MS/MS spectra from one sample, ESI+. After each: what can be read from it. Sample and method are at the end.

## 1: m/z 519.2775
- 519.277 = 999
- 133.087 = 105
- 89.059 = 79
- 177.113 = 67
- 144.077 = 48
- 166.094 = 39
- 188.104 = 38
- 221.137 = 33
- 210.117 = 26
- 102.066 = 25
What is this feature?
The ion is C23H44NaO11+. Another ion of the same compound would help confirm this. Retention time: 228 s.

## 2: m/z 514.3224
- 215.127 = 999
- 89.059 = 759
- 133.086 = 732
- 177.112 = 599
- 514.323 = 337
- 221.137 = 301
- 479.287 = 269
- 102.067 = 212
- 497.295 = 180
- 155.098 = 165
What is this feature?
Likely formula C23H44O11 ([M+NH4]+, ion C23H48NO11+). Confidence 0.89. Retention time: 228 s.
Assigned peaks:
89.059: C4H9O2+
177.112: C8H17O4+
215.127: C11H19O4+
497.295: C23H45O11+ (NH3 lost)
514.323: precursor
Possible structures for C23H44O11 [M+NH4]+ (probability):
O=C(O)CCCCCCCC(=O)OCCOCCOCCOCCOCCOCCOCCO (in silico) (18%)
none of these (82%)

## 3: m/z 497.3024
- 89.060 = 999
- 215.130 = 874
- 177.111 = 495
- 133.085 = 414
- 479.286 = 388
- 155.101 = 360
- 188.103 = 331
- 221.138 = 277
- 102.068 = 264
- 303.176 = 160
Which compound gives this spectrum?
By mass alone: 89.060 C4H9O2+. No formula scored well. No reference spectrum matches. Retention time: 228 s.

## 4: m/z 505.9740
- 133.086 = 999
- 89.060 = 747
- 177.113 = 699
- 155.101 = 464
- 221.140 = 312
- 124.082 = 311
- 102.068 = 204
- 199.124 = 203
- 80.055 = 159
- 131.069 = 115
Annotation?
By mass alone: 89.060 C4H9O2+. No formula scored well. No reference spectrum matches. Retention time: 228 s.

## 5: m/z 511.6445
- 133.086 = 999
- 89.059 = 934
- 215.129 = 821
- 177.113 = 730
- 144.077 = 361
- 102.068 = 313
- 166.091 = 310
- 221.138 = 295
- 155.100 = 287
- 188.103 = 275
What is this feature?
By mass alone: 144.077 C5H10N3O2+. No formula scored well. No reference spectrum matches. Retention time: 228 s.

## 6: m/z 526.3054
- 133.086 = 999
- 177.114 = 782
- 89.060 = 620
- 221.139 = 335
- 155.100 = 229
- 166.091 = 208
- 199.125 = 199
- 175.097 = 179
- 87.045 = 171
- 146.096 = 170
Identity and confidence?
By mass alone: 146.096 C10H12N+, 89.060 C4H9O2+. No formula scored well. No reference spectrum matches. Retention time: 229 s.

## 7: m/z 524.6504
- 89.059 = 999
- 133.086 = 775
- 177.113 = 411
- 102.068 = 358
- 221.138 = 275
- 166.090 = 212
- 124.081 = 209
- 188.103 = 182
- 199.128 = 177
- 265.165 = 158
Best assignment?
By mass alone: 89.059 C4H9O2+. No formula scored well. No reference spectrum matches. Retention time: 229 s.

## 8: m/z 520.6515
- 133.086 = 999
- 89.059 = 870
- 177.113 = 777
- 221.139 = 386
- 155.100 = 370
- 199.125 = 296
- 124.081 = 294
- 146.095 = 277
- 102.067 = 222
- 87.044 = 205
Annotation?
By mass alone: 89.059 C4H9O2+, 87.044 C4H7O2+. No formula scored well. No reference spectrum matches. Retention time: 229 s.

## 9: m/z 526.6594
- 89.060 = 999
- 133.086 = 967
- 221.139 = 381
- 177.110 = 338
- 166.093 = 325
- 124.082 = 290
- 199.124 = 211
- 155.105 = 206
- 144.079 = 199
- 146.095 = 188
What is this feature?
By mass alone: 89.060 C4H9O2+. No formula scored well. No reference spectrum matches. Retention time: 229 s.

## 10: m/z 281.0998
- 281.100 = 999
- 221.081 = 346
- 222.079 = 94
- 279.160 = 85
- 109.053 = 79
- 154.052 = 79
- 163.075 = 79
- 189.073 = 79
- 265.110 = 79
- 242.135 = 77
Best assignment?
Tentative composition C12H18NaO6+. Retention time: 230 s.

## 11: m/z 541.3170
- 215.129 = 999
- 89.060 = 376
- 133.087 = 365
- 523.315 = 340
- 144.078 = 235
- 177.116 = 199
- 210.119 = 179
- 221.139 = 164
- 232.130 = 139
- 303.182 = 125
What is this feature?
Tentative composition C32H45O7+. This scan alone may not settle the call. Confidence 0.84. Retention time: 230 s.
Assigned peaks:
215.129: C11H19O4+

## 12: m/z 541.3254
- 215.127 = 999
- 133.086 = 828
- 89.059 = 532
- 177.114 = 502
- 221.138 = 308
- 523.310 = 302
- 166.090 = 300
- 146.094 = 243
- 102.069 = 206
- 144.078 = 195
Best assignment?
By mass alone: 89.059 C4H9O2+. No formula scored well. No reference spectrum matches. Retention time: 230 s.

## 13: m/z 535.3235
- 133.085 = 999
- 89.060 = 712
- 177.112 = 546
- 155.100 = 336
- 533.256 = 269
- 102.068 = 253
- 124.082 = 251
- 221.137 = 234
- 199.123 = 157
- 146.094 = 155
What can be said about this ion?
By mass alone: 89.060 C4H9O2+. No formula scored well. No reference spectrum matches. Retention time: 231 s.

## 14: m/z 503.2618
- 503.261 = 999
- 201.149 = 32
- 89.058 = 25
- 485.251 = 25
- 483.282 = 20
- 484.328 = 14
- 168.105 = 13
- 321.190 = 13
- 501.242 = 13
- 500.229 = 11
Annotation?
Tentative composition C26H40NaO8+. Retention time: 231 s.

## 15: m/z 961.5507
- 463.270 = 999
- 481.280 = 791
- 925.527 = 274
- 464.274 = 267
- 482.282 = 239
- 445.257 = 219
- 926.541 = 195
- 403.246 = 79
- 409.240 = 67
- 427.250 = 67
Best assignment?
Tentative composition C52H81O16+. Confidence 0.51. Retention time: 231 s.
Assigned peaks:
403.246: C24H35O5+
445.257: C26H37O6+
463.270: C26H39O7+
481.280: C26H41O8+
925.527: C52H77O14+ (2 H2O lost)
926.541: C52H78O14+•

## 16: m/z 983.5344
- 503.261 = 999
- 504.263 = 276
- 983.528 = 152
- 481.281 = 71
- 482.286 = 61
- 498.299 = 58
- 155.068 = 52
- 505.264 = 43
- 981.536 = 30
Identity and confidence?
Tentative composition C52H80NaO16+. Confidence 0.54. Retention time: 232 s.
Assigned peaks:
155.068: C6H12NaO3+
481.281: C26H41O8+
503.261: C26H40NaO8+
983.528: precursor

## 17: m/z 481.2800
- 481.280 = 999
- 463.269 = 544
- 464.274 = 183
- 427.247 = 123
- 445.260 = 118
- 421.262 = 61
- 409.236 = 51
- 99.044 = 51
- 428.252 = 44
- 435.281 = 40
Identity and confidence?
Likely formula C26H40O8 ([M+H]+, ion C26H41O8+). Confidence 0.80. Retention time: 232 s.
Assigned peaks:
99.044: C5H7O2+
409.236: C26H33O4+ (H8O4 lost)
427.247: C26H35O5+ (3 H2O lost)
445.260: C26H37O6+ (2 H2O lost)
463.269: C26H39O7+ (H2O lost)
481.280: precursor

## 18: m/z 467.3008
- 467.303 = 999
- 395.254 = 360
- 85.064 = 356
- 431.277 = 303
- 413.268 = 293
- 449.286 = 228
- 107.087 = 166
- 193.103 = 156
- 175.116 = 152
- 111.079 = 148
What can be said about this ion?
Tentative composition C26H43O7+. This scan alone may not settle the call. Retention time: 232 s.

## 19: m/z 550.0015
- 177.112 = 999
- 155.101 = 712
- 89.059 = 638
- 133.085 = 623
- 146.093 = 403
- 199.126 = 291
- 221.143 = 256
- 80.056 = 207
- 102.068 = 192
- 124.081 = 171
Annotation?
By mass alone: 89.059 C4H9O2+. No formula scored well. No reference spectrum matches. Retention time: 232 s.

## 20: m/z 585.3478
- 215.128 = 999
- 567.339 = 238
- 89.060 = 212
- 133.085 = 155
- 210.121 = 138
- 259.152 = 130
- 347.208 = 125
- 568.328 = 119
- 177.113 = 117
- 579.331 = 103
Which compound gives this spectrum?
Tentative composition C27H53O13+. This scan alone may not settle the call. Confidence 0.73. Retention time: 233 s.
Assigned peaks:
89.060: C4H9O2+
215.128: C11H19O4+
347.208: C17H31O7+
567.339: C27H51O12+ (H2O lost)
Possible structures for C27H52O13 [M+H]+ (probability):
C#CCOCCOCCOCCOCCOCCOCCOCCOCCOCCOCCOCCOCCO (24%)
none of these (76%)

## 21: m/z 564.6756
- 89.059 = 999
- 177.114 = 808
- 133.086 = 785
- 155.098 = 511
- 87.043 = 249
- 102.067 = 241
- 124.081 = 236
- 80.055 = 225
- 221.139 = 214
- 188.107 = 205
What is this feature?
By mass alone: 89.059 C4H9O2+. No formula scored well. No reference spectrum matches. Retention time: 234 s.

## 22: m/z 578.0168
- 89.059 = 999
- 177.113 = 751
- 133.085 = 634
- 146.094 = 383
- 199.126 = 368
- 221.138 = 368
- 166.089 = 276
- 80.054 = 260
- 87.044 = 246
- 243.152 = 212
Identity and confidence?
By mass alone: 87.044 C4H7O2+. No formula scored well. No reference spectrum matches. Retention time: 234 s.

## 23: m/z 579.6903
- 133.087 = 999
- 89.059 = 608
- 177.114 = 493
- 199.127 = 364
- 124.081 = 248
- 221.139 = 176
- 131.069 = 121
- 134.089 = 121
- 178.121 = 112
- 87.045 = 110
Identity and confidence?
By mass alone: 89.059 C4H9O2+. No formula scored well. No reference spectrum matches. Retention time: 235 s.

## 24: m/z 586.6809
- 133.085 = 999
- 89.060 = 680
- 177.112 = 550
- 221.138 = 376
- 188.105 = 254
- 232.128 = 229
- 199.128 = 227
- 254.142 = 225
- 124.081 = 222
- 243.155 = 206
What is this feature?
By mass alone: 89.060 C4H9O2+. No formula scored well. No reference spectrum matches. Retention time: 235 s.

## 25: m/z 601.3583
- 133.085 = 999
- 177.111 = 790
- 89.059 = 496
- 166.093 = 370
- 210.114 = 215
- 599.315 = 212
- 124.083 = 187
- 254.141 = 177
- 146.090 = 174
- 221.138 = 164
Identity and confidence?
By mass alone: 89.059 C4H9O2+. No formula scored well. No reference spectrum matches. Retention time: 236 s.

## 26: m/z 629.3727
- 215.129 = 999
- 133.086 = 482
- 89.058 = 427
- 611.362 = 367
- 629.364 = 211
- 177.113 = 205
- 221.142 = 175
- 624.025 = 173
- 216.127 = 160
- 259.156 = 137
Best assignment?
Tentative composition C29H57O14+. This scan alone may not settle the call. Retention time: 236 s.

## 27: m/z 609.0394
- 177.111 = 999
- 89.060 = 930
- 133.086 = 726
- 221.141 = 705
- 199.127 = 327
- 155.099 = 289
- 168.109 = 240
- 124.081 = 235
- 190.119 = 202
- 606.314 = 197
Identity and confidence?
By mass alone: 89.060 C4H9O2+. No formula scored well. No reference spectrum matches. Retention time: 237 s.

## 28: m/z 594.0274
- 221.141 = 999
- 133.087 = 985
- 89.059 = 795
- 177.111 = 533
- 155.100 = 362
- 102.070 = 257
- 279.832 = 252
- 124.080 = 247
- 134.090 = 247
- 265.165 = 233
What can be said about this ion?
No formula scored well. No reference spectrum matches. Retention time: 237 s.

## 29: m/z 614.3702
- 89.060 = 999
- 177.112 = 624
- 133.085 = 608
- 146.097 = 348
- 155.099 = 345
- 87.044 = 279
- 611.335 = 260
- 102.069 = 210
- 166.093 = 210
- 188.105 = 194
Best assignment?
Tentative composition C36H48N5O4+. Confidence 0.68. Retention time: 237 s.
Assigned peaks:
87.044: C4H7O2+
146.097: C10H12N+
Possible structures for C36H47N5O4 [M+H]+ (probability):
Indinavir, CC(C)(C)NC(=O)C1CN(Cc2cccnc2)CCN1CC(O)CC(Cc1ccccc1)C(=O)NC1c2ccccc2CC1O (26%)
none of these (74%)

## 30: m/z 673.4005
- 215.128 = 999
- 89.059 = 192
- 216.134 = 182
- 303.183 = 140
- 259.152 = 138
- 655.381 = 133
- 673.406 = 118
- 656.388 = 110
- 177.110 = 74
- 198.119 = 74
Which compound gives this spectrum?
Tentative composition C31H61O15+. This scan alone may not settle the call. Confidence 0.75. Retention time: 237 s.
Assigned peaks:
89.059: C4H9O2+
215.128: C11H19O4+
673.406: precursor

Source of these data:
Sample origin: Homo sapiens
Acquired on: maXis impact HD
Sample: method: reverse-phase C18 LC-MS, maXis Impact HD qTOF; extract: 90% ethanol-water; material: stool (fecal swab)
Title: American Gut Phase 1 - Metabolomics
Tags: human, stool, fecal, metabolome
